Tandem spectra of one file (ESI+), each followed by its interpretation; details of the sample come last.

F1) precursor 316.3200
strong (>30%): 57.0691 [C4H9+]
medium (5-30%): 54.0349 [C3H4N+] 55.0417 56.0479 [C3H6N+] 58.0742 70.0666 89.0362
weak (<5%): 77.0357 148.0750 190.0602
Call: Likely formula C19H41NO2 ([M+H]+, ion C19H42NO2+). RT = 2.3 min.
Possible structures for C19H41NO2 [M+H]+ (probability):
2-[2-hydroxyethyl(pentadecyl)amino]ethanol, CCCCCCCCCCCCCCCN(CCO)CCO 0.33
something else 0.67

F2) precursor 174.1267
strong (>30%): 51.0225 [C4H3+] 74.0151 77.0394 [C6H5+ (C6H11N lost)] 89.0386 [C7H5+ (C5H11N lost)] 91.0521 115.0522 [C9H7+ (C3H9N lost)]
medium (5-30%): 65.0391 [C5H5+] 78.0393 103.0541 [C8H7+ (C4H9N lost)] 128.0473
Call: [M+H]+ of C12H15N; best candidate, uncertain: 2,2,4-Trimethyl-1,2-dihydroquinoline, CC1=CC(C)(C)Nc2ccccc21. RT = 2.5 min.
Possible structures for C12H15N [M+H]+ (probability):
2,2,4-Trimethyl-1,2-dihydroquinoline, CC1=CC(C)(C)Nc2ccccc21 0.54
something else 0.46

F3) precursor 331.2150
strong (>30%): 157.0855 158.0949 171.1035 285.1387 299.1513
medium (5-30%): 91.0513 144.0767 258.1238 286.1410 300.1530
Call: Ion formula probably C23H27N2+. A better scan would help confirm this. Some main peaks are unassigned, so the spectrum may be mixed. RT = 1.8 min

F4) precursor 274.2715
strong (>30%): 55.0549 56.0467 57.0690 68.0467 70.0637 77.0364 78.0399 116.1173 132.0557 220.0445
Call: Ion formula probably C16H36NO2+. Some main peaks are unassigned, so the spectrum may be mixed. RT = 2.0 min

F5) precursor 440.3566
strong (>30%): 57.0705 [C4H9+] 89.0601 [C4H9O2+]
medium (5-30%): 60.0451 69.0687 [C5H9+] 71.0861 [C5H11+] 72.0427 85.1058 99.0852 106.0723 129.0983
Call: Likely formula C22H46O7 ([M+NH4]+, ion C22H50NO7+). RT = 2.4 min.
Possible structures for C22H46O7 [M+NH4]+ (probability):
CCCCCCCCCCOCCOCCOCCOCCOCCOCCO 0.39
something else 0.61

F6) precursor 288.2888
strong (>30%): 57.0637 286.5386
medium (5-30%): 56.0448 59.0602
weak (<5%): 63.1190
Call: Ion formula probably C17H38NO2+. Some main peaks are unassigned, so the spectrum may be mixed. RT = 2.1 min

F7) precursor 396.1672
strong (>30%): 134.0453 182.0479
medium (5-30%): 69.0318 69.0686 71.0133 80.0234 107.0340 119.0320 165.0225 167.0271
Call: Fragments with one fitting formula: 71.0133 C3H3O2+, 69.0686 C5H9+. Formula: undetermined. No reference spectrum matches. RT = 1.9 min

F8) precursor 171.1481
strong (>30%): 55.0532 [C4H7+] 56.0130 [C2H2NO+] 74.0151 75.0246
medium (5-30%): 50.0147 51.0220 [C4H3+] 53.0364 54.0408 63.0204 72.0424
Call: Likely formula C9H18N2O ([M+H]+, ion C9H19N2O+). A better scan would help confirm this. RT = 1.6 min.
Possible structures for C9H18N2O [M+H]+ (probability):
O=NN1CCCCCCCCC1 (in silico) 0.06
1-Cyclohexyl-3-ethylurea, CCNC(=O)NC1CCCCC1 0.04
3-Cyclohexyl-1,1-dimethylurea, CN(C)C(=O)NC1CCCCC1 0.04
something else 0.86

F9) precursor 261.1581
strong (>30%): 65.0373 [C5H5+] 68.0361 77.0369 [C6H5+] 79.0287 [C4H3N2+] 91.0523 [C7H7+] 94.0395 103.0529 [C8H7+] 121.0498 123.0673
medium (5-30%): 108.0398
Call: Likely formula C15H20N2O2 ([M+H]+, ion C15H21N2O2+). A better scan would help confirm this. RT = 1.5 min

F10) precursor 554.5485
strong (>30%): 57.0695 [C4H9+] 88.0759
medium (5-30%): 55.0542 [C4H7+] 67.0551 [C5H7+] 69.0689 [C5H9+] 70.0646 71.0863 [C5H11+] 83.0838 [C6H11+] 95.0814 102.0901
Call: Ion formula probably C35H72NO3+. RT = 2.3 min

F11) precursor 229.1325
strong (>30%): 54.0322 [C3H4N+] 65.0382 [C5H5+] 77.0380 [C6H5+] 80.0478 [C5H6N+] 81.0454 [C4H5N2+] 91.0523 [C7H7+] 103.0537 [C8H7+] 107.0590 [C6H7N2+] 115.0522 [C9H7+] 130.0632 [C9H8N+ (C5H9NO lost)]
Call: Likely formula C14H16N2O ([M+H]+, ion C14H17N2O+). RT = 1.8 min.
Possible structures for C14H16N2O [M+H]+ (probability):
1-(3-cyclopropylimidazol-4-yl)-2-phenylethanol, OC(Cc1ccccc1)c1cncn1C1CC1 0.13
something else 0.87

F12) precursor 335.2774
strong (>30%): 55.0540 [C4H7+] 57.0682 [C4H9+]
medium (5-30%): 65.0349 82.0613 117.0430 182.0526 280.2031 315.2881
weak (<5%): 66.0337 145.0756
Call: Likely formula C18H38O5 ([M+H]+, ion C18H39O5+). Likely class: Organooxygen compounds. A better scan would help confirm this. RT = 2.4 min.
Possible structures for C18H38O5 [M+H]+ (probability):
2-[2-[2-(2-decoxyethoxy)ethoxy]ethoxy]ethanol, CCCCCCCCCCOCCOCCOCCOCCO 0.42
2-[2-[2-[2-(3-methylnonoxy)ethoxy]ethoxy]ethoxy]ethanol, CCCCCCC(C)CCOCCOCCOCCOCCO 0.05
something else 0.53

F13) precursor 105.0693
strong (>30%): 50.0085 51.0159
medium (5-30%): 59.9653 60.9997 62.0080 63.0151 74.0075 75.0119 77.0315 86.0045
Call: Ion formula C8H9+; adduct and structure open. Some main peaks are unassigned, so the spectrum may be mixed. RT = 2.0 min

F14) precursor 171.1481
strong (>30%): 55.0542 [C4H7+]
medium (5-30%): 56.0132 [C2H2NO+] 72.0473
weak (<5%): 72.3393
Call: Likely formula C9H18N2O ([M+H]+, ion C9H19N2O+). RT = 1.6 min.
Possible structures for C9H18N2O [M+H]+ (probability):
3-Cyclohexyl-1,1-dimethylurea, CN(C)C(=O)NC1CCCCC1 0.25
1,1-dimethyl-3-[(1-methylcyclobutyl)methyl]urea, CN(C)C(=O)NCC1(C)CCC1 0.03
something else 0.72

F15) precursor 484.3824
strong (>30%): 57.0694 [C4H9+]
medium (5-30%): 55.0545 [C4H7+] 82.0631 85.1021 [C6H13+] 89.0585 [C4H9O2+] 105.0275 105.0674 133.0829 391.1051
weak (<5%): 91.0518
Call: Likely formula C24H50O8 ([M+NH4]+, ion C24H54NO8+). Likely class: Organooxygen compounds. A better scan would help confirm this. RT = 2.4 min.
Possible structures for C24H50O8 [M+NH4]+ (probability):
CCCCCCCCCCOCCOCCOCCOCCOCCOCCOCCO 0.39
something else 0.61

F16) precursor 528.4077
strong (>30%): 57.0689 [C4H9+]
medium (5-30%): 70.0651 71.0851 [C5H11+] 72.0758 81.0431 85.0978 86.0646 89.0603 [C4H9O2+] 112.0748 156.1557
Call: Likely CCCCCCCCCCOCCOCCOCCOCCOCCOCCOCCOCCO or a close isomer (C26H54O9, [M+NH4]+). RT = 2.4 min.
Possible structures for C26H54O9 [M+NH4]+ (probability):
CCCCCCCCCCOCCOCCOCCOCCOCCOCCOCCOCCO 0.73
something else 0.27

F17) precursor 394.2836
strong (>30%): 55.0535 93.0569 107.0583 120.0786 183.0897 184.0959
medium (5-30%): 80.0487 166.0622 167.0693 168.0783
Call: Fragments with one fitting formula: 55.0535 C4H7+. Formula: undetermined. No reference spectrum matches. RT = 2.7 min

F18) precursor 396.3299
strong (>30%): 57.0691 [C4H9+]
medium (5-30%): 55.0175 [C3H3O+] 58.0729 71.0811 89.0588 [C4H9O2+] 92.0476 105.0668 119.0829 138.0981 168.0638
Call: Likely formula C20H42O6 ([M+NH4]+, ion C20H46NO6+). A better scan would help confirm this. RT = 2.4 min.
Possible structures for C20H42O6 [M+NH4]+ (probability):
2-[2-[2-[2-(2-decoxyethoxy)ethoxy]ethoxy]ethoxy]ethanol, CCCCCCCCCCOCCOCCOCCOCCOCCO 0.27
2-[2-[12-[2-(2-hydroxyethoxy)ethoxy]dodecoxy]ethoxy]ethanol, OCCOCCOCCCCCCCCCCCCOCCOCCO 0.06
something else 0.67

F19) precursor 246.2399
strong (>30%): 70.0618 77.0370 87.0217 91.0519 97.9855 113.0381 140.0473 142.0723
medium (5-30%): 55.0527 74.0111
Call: Ion formula probably C14H32NO2+. A better scan would help confirm this. Some main peaks are unassigned, so the spectrum may be mixed. RT = 1.7 min

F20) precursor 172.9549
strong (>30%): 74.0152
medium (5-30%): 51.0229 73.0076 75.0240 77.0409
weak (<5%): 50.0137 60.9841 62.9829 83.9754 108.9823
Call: Candidate ion formulas, none certain: C7H3Cl2O+ (70% of fragment height). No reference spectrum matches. RT = 2.2 min

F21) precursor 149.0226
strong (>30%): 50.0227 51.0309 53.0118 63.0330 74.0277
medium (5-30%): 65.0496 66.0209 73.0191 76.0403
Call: Ion formula probably C8H5O3+. Some main peaks are unassigned, so the spectrum may be mixed. RT = 2.6 min

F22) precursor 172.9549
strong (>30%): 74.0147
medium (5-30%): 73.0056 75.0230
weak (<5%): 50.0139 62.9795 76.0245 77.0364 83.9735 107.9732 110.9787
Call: Reads as inorganic or metal-containing ion. A better scan would help confirm this. RT = 1.9 min

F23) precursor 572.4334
strong (>30%): 57.0695 [C4H9+] 71.0838 [C5H11+] 89.0589 [C4H9O2+]
medium (5-30%): 55.0541 [C4H7+] 70.0640 73.0654 [C4H9O+] 85.0998 [C6H13+] 88.0742 118.0591 414.7073
Call: [M+NH4]+ of C28H58O10; a weak lead is CCCCCCCCCCOCCOCCOCCOCCOCCOCCOCCOCCOCCO or something close to it. Likely class: Organooxygen compounds. RT = 2.4 min.
Possible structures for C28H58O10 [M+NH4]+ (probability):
CCCCCCCCCCOCCOCCOCCOCCOCCOCCOCCOCCOCCO 0.54
something else 0.46

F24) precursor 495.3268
strong (>30%): 57.0695 [C4H9+] 67.0525 [C5H7+] 88.0734 91.0529 [C7H7+] 95.0844 [C7H11+]
medium (5-30%): 70.0626 71.0878 166.0616 183.0888 266.0913
Call: Ion formula probably C28H47O7+. A better scan would help confirm this. RT = 2.8 min

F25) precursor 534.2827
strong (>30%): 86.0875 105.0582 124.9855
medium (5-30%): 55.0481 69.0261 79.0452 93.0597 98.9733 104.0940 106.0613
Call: Ion formula probably C35H37N2O3+. What was isolated is the M+1 isotope of that ion. RT = 2.7 min

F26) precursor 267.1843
strong (>30%): 65.0387 [C5H5+] 77.0371 [C6H5+] 89.0363 91.0529 [C7H7+] 107.0590 [C6H7N2+] 118.0641 [C8H8N+] 139.0543 [C11H7+] 140.0480 [C10H6N+] 166.0626 167.0706
Call: Ion formula probably C18H23N2+. RT = 1.8 min.
Possible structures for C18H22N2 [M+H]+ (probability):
1-N-cyclohexyl-4-N-phenylbenzene-1,4-diamine, c1ccc(Nc2ccc(NC3CCCCC3)cc2)cc1 0.07
4-N-cyclohexyl-4-N-phenylbenzene-1,4-diamine, Nc1ccc(N(c2ccccc2)C2CCCCC2)cc1 0.04
something else 0.89

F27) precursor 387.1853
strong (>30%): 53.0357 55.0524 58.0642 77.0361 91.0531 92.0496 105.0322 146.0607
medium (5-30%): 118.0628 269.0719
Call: Fragments with one fitting formula: 92.0496 C6H6N+, 58.0642 C3H8N+, 55.0524 C4H7+. Formula: undetermined. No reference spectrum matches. RT = 1.8 min

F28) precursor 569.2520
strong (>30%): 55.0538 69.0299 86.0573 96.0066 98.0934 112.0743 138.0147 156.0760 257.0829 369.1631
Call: Fragments with one fitting formula: 55.0538 C4H7+. Formula: undetermined. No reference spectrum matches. RT = 1.6 min

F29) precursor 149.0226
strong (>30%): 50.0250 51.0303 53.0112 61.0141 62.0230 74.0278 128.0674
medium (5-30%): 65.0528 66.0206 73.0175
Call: Ion formula probably C8H5O3+. Some main peaks are unassigned, so the spectrum may be mixed. RT = 2.1 min

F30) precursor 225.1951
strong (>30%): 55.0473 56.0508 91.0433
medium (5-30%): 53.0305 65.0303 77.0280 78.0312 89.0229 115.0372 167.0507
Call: Ion formula C13H25N2O+; adduct and structure open. A better scan would help confirm this. Some main peaks are unassigned, so the spectrum may be mixed. RT = 2.0 min

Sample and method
Species: Antarctic bacteria
MS platform: Agilent QTOF
Medium: ISP2
Dataset: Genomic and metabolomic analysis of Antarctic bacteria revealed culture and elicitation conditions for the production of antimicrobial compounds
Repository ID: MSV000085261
